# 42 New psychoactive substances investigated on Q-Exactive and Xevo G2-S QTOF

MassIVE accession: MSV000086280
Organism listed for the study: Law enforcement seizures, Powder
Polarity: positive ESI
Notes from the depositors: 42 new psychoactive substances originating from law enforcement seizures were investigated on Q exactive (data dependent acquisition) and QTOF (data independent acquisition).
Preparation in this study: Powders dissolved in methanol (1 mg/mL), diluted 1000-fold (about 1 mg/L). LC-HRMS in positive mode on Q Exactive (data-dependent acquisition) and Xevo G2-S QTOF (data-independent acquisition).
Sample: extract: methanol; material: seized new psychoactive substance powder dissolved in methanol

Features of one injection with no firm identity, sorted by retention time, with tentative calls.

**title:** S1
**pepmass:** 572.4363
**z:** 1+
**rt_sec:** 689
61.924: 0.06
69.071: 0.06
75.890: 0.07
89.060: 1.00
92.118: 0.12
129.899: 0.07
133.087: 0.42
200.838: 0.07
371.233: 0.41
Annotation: Ion C28H62NO10+, likely [M+NH4]+ of C28H58O10; structure open. Confidence 0.75.
Structure candidates for C28H58O10 [M+NH4]+, most likely first: CCCCCCCCCCOCCOCCOCCOCCOCCOCCOCCOCCOCCO (0.43); CCCCCOCCOCCOCCOCCOCCOCCOCCOCCOCCOCCCCC (0.08); CCCCCCOCCOCCOCCOCCOCCOCCOCCOCCOCCOCCCC (0.06); other (0.43)
Fragment ions: 69.071 C5H9+; 89.060 C4H9O2+; 133.087 C6H13O3+

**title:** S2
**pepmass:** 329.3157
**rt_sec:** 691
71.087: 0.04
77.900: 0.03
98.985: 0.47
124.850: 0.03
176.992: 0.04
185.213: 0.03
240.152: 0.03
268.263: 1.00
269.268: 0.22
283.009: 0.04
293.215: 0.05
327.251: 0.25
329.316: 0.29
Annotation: Tentatively N,N-dimethyl-3-(tetradecanoylamino)propan-1-amine oxide, CCCCCCCCCCCCCC(=O)NCCC[N+](C)(C)[O-] or a related isomer (C19H40N2O2, [M+H]+). Class: Fatty Acyls. A better scan would help confirm this. Confidence 0.67.
Structure candidates for C19H40N2O2 [M+H]+, most likely first: N,N-dimethyl-3-(tetradecanoylamino)propan-1-amine oxide, CCCCCCCCCCCCCC(=O)NCCC[N+](C)(C)[O-] (0.67); other (0.33)
Fragment ions: 268.263 C17H34NO+ (loss of C2H7NO); 329.316 C19H41N2O2+ (precursor)

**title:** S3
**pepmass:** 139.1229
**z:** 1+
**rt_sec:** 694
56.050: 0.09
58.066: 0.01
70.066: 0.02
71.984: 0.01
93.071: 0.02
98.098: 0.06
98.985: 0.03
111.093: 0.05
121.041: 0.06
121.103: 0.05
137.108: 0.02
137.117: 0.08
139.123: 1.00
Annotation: Ion formula C8H15N2+; adduct and structure open.

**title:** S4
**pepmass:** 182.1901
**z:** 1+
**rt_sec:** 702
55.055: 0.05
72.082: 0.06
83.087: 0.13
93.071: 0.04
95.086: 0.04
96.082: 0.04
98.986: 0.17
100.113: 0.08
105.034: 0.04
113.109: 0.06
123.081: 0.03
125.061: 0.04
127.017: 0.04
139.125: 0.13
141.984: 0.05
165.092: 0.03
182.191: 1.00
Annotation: Ion formula C12H24N+; adduct and structure open.

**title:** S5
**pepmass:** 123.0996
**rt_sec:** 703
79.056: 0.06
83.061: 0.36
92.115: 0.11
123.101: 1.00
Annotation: Best ion formula, uncertain: C8H12N+. The selected precursor is its M+1 isotope peak.

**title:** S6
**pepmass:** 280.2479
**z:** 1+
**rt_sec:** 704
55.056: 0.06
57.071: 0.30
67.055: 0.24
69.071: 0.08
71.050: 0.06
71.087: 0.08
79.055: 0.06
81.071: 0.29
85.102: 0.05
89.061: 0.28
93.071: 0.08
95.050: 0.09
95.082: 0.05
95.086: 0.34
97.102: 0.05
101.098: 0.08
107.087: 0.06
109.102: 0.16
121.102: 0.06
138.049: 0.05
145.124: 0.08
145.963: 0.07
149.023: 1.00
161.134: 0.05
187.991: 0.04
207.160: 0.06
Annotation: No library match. No formula scored well. Fragments with one fitting formula: 79.055 C6H7+, 71.087 C5H11+, 71.050 C4H7O+, 69.071 C5H9+, 67.055 C5H7+, 57.071 C4H9+, 55.056 C4H7+.

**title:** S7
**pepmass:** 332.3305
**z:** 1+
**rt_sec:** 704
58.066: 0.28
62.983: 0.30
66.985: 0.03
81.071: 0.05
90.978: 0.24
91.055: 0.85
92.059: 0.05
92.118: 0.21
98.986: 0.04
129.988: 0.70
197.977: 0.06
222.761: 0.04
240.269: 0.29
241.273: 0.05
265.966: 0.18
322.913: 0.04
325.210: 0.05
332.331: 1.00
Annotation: Benzyl-dimethyl-tetradecylammonium, CCCCCCCCCCCCCC[N+](C)(C)Cc1ccccc1 or a close isomer (C23H42N, [M]+).

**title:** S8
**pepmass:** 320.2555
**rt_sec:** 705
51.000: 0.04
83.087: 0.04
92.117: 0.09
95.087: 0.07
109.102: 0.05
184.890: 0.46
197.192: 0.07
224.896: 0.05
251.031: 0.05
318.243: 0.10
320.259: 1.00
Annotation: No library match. No formula scored well. Fragments with one fitting formula: 109.102 C8H13+, 95.087 C7H11+, 83.087 C6H11+.

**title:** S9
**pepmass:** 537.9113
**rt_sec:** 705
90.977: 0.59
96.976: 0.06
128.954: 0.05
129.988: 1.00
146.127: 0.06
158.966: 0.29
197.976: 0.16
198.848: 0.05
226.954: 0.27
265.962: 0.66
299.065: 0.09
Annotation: Reads as inorganic or metal-containing ion. Confidence 0.80.

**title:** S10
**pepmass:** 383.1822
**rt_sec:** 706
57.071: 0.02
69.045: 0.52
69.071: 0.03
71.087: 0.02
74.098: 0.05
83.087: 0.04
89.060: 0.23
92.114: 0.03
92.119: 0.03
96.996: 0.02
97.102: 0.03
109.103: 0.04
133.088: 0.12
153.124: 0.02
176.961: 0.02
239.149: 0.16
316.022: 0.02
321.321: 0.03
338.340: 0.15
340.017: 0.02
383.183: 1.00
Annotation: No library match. No formula scored well. Fragments with one fitting formula: 109.103 C8H13+, 89.060 C4H9O2+, 83.087 C6H11+, 74.098 C4H12N+, 69.071 C5H9+, 69.045 C3H5N2+. Possible markers: 89.060 (polyethylene glycol unit).

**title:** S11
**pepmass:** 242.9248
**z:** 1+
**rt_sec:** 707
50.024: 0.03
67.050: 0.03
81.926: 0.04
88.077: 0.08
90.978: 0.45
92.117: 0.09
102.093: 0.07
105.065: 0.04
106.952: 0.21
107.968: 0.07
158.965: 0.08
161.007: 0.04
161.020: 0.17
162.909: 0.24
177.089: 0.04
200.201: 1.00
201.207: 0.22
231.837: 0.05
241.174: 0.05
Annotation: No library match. No formula scored well.

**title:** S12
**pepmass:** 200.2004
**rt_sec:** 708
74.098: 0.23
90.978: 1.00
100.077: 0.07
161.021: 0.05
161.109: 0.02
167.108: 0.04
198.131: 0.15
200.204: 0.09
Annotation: Best ion formula, uncertain: C12H26NO+. Another ion of the same compound would help confirm this. Much of the strong signal is not assigned to this ion.

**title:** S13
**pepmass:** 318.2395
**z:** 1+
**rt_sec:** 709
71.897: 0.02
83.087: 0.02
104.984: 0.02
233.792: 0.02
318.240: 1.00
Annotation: Best ion formula, uncertain: C18H33NNaO2+. Another ion of the same compound would help confirm this.

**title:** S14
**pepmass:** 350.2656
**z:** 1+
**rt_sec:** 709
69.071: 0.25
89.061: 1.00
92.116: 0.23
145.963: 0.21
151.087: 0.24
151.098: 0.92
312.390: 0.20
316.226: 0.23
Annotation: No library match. No formula scored well. Fragments with one fitting formula: 89.061 C4H9O2+, 69.071 C5H9+. Possible markers: 89.061 (polyethylene glycol unit).

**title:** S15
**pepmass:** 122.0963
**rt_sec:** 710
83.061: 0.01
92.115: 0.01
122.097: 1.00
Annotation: Ion formula C8H12N+; adduct and structure open.

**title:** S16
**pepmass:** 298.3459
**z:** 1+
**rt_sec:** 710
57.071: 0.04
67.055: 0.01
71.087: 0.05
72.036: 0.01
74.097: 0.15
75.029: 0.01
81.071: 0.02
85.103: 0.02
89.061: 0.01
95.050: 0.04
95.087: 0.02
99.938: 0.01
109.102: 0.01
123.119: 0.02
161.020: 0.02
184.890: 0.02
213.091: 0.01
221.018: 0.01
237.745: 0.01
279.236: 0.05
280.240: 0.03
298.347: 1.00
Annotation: Best ion formula, uncertain: C20H44N+. Class: Organonitrogen compounds. Confidence 0.89.
Fragment ions: 57.071 C4H9+; 71.087 C5H11+; 74.097 C4H12N+; 85.103 C6H13+; 298.347 C20H44N+ (precursor)

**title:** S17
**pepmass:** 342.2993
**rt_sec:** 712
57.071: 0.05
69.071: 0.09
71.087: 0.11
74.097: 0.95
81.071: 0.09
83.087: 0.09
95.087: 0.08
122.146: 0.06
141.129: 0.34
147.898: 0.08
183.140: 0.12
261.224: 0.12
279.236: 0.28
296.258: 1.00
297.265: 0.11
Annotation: Ion C20H40NO3+, likely [M+H]+ of C20H39NO3; structure open. Confidence 0.85.
Fragment ions: 57.071 C4H9+; 69.071 C5H9+; 71.087 C5H11+; 74.097 C4H12N+; 81.071 C6H9+; 83.087 C6H11+; 95.087 C7H11+; 141.129 C9H17O+; 183.140 C11H19O2+ (loss of C9H21NO); 261.224 C18H29O+ (loss of C2H11NO2); 296.258 C18H34NO2+ (loss of C2H6O)

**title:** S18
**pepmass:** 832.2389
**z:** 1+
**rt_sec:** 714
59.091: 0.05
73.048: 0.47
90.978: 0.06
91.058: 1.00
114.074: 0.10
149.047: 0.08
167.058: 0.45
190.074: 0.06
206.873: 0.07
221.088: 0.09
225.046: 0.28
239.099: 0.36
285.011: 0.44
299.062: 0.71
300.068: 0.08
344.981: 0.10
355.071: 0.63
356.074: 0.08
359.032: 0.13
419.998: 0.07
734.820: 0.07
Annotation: Reads as siloxane background ion. Confidence 0.95.

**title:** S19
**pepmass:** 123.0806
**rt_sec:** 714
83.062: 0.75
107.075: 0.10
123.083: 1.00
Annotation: Best ion formula, uncertain: C8H11O+. A better scan would help confirm this.
